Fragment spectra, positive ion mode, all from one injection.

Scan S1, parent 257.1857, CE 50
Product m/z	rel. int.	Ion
70.0650	43	C4H8N+
98.0602	49	C5H8NO+
98.0962	100	C6H12N+
192.9789	12
Best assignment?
Tentative composition C13H25N2O3+. The spectrum may be mixed. RT 10 s.

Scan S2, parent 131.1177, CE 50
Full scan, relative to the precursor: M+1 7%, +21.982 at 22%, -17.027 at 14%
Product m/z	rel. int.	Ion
58.0286	26	C2H4NO+ (C4H11N lost)
69.0699	53	C5H9+ (CH6N2O lost)
85.0475	35
85.0841	54
86.0964	100	C5H12N+ (CH3NO lost)
94.0783	19
103.0541	30
114.0916	21	C6H12NO+ (NH3 lost)
124.9250	19
Annotation?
Ion C6H15N2O+, likely [M+H]+ of C6H14N2O; structure open. This scan alone may not settle the call. RT 10 s.
Chance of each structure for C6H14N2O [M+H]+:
  isoleucinamide, CCC(C)C(N)C(N)=O 0.34
  CC(C)CC(N)C(N)=O 0.09
  something else 0.57

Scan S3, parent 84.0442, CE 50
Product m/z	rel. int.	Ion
56.0494	80	C3H6N+ (CO lost)
59.0504	12
84.0442	100	C4H6NO+ precursor
Which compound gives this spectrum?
The ion is C4H6NO+. This scan alone may not settle the call. The spectrum may be mixed. RT 10 s.

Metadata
Acquired on: Thermo Orbitrap Exploris 240
Run type: pooled QC
Sample: material: Bacterial cells
Dataset: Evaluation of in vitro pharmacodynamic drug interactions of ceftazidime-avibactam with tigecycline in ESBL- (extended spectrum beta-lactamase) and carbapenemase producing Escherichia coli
